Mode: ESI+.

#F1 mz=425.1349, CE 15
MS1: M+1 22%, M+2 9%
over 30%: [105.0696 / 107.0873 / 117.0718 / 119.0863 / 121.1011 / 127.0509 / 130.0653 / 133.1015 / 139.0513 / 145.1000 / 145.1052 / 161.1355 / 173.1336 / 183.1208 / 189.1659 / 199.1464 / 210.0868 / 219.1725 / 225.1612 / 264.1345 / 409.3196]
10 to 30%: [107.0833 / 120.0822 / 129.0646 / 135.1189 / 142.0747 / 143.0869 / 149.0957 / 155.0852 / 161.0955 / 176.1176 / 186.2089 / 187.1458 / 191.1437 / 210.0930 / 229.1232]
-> Low-mass fragments fit 173.1336 C13H17+, 133.1015 C10H13+, 130.0653 C9H8N+, 119.0863 C9H11+, 105.0696 C8H9+. No formula scored well. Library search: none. RT = 704 s

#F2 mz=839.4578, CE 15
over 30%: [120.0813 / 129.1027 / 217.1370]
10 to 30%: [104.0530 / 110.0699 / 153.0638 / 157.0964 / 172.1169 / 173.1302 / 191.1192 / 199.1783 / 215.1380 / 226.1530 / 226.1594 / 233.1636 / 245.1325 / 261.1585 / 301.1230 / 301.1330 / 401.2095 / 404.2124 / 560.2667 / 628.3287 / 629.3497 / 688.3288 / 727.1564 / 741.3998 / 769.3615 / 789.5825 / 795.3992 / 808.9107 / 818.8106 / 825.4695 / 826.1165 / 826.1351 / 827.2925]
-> Low-mass fragments fit 129.1027 C6H13N2O+, 120.0813 C8H10N+. No formula scored well. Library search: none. The spectrum may be mixed. RT = 706 s

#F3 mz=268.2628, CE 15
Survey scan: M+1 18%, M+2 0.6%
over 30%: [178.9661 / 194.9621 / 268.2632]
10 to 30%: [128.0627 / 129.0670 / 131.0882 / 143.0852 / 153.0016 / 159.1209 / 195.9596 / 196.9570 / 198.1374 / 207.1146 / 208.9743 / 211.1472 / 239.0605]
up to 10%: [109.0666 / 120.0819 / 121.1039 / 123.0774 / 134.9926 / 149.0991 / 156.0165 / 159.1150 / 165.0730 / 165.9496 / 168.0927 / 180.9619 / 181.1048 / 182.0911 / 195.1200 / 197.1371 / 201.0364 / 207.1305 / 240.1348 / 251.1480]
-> The ion is C17H34NO+. A better scan would help confirm this. Much of the strong signal is not assigned to this ion. RT = 716 s

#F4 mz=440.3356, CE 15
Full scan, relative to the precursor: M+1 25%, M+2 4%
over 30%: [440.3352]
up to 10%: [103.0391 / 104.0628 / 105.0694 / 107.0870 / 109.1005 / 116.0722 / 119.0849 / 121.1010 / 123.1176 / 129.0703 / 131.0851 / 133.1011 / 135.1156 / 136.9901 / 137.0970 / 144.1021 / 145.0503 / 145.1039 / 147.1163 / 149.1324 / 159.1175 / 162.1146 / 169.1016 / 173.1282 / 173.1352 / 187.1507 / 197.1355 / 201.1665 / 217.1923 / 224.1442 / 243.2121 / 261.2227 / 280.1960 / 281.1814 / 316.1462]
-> C25H46NO5+; most likely C25H45NO5 as [M+H]+. No structure assigned. Confidence 0.79. RT = 718 s.
Candidates for C25H45NO5 [M+H]+, with the chance of each: CCCCCC=CCC=CCCCCCC(O)CC(=O)OC(CCC(=O)[O-])[N+](C)(C)C (in silico) (0.15); not listed (0.85)

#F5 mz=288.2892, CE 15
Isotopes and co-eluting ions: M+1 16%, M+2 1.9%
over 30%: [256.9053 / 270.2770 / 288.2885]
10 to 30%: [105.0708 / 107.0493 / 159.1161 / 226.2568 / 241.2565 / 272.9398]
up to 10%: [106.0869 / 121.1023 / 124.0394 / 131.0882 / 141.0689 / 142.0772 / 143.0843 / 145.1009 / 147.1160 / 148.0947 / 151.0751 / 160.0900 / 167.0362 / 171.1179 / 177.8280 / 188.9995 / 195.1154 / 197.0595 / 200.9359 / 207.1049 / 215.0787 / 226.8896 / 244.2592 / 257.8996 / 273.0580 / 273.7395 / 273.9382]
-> Ion formula probably C17H38NO2+. RT = 702 s

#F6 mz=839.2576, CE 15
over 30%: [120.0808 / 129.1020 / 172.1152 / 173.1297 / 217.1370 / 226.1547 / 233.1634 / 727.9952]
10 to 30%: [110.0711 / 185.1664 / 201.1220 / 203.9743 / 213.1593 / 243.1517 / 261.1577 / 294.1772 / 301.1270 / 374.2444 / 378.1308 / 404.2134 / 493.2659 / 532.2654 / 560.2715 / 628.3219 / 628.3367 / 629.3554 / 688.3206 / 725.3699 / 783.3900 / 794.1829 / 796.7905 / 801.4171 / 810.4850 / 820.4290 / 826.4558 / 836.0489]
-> Low-mass fragments fit 120.0808 C8H10N+, 110.0711 C5H8N3+. No formula scored well. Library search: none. The spectrum may be mixed. RT = 710 s

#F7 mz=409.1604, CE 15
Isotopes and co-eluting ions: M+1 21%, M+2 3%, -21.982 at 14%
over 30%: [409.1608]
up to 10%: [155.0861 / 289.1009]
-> Ion formula probably C22H26NaO6+. A better scan would help confirm this. Confidence 0.79. RT = 701 s

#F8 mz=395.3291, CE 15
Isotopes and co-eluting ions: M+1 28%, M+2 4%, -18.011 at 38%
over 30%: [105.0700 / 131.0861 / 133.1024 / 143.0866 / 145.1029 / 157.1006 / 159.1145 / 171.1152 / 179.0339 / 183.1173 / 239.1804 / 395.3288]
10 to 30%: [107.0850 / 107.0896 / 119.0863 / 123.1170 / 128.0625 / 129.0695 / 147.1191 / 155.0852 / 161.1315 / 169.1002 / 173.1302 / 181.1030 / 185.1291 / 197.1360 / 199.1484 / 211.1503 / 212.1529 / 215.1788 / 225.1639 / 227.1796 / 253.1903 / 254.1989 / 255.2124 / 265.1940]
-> Ion formula probably C28H43O+. Another ion of the same compound would help confirm this. Confidence 0.83. RT = 716 s

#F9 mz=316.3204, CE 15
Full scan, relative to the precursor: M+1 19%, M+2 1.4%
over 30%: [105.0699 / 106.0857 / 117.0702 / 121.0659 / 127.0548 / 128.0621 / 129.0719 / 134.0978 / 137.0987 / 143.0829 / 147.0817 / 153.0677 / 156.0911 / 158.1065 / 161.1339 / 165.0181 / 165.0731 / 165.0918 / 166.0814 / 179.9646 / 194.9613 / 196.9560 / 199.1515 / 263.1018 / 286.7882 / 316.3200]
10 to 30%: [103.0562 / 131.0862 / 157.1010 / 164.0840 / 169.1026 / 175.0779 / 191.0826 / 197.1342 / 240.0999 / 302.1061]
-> Ion formula probably C19H42NO2+. A better scan would help confirm this. Much of the strong signal is not assigned to this ion. RT = 719 s

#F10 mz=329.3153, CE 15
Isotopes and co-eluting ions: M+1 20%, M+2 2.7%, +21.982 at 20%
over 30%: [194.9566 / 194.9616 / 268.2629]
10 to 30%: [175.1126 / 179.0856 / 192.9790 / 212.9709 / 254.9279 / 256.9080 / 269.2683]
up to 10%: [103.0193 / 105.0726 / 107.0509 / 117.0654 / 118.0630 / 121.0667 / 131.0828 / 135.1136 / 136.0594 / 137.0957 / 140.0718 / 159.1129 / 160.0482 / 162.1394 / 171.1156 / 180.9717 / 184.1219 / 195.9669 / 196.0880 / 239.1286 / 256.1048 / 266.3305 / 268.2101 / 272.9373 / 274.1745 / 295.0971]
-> The ion is C19H41N2O2+. A better scan would help confirm this. Much of the strong signal is not assigned to this ion. RT = 717 s

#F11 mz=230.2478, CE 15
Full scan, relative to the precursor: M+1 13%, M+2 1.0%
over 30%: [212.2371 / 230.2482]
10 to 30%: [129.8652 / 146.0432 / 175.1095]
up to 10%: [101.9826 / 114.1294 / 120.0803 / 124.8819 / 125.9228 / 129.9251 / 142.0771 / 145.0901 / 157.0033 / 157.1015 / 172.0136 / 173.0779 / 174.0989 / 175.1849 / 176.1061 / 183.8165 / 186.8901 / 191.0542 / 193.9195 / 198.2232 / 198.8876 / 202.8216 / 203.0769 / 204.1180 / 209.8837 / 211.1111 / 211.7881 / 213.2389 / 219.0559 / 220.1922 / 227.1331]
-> Ion formula probably C14H32NO+. A better scan would help confirm this. RT = 701 s

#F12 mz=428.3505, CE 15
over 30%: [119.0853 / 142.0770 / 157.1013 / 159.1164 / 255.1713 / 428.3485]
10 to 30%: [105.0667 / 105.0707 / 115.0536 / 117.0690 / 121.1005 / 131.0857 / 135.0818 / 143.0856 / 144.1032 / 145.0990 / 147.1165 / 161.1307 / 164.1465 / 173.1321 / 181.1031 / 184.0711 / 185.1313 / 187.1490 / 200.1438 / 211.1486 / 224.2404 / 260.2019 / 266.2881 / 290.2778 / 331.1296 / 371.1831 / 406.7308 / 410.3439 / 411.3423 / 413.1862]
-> Main product ions: 159.1164 C12H15+, 157.1013 C12H13+, 119.0853 C9H11+. Ion formula probably C28H46NO2+. Confidence 0.54. The spectrum may be mixed. RT = 719 s

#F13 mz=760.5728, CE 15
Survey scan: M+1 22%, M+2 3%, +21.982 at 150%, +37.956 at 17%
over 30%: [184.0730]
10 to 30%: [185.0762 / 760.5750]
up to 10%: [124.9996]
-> Tentatively the lipid PC 34:2 (C42H80NO8P, [M+H]+). What was isolated is the M+2 isotope of that ion. Confidence 0.50. RT = 720 s

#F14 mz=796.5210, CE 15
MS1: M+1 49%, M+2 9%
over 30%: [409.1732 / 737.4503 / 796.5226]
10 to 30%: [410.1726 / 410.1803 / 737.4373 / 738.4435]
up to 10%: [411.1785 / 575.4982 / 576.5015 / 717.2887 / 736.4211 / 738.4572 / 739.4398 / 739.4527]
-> Neutral losses: C3H9N to 737.4503. Ion formula probably C42H80KNO8P+. Another ion of the same compound would help confirm this. RT = 720 s

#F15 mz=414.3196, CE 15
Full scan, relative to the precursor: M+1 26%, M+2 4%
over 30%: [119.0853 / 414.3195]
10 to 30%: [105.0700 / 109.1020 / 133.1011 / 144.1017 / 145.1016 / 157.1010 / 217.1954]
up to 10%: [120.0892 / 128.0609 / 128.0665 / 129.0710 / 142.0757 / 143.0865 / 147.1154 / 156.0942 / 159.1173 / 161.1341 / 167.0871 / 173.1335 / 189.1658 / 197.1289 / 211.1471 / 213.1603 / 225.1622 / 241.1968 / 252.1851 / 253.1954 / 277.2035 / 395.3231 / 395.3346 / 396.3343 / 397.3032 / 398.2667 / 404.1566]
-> Ion formula probably C23H44NO5+. The call may need more than this one scan. Confidence 0.64. RT = 710 s

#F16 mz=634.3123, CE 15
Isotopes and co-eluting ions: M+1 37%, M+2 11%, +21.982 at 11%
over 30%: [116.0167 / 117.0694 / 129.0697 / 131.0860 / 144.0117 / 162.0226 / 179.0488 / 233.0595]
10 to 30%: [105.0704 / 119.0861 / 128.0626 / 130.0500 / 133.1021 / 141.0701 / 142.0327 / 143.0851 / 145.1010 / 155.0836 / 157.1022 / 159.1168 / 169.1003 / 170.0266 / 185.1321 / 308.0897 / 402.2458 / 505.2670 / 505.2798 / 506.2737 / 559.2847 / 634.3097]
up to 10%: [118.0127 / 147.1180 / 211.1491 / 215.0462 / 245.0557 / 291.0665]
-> Neutral losses: C2H5NO2 to 559.2847. Ion formula probably C32H48N3O8S+. Confidence 0.58. RT = 715 s

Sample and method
Instrument: Waters SYNAPT G2-S
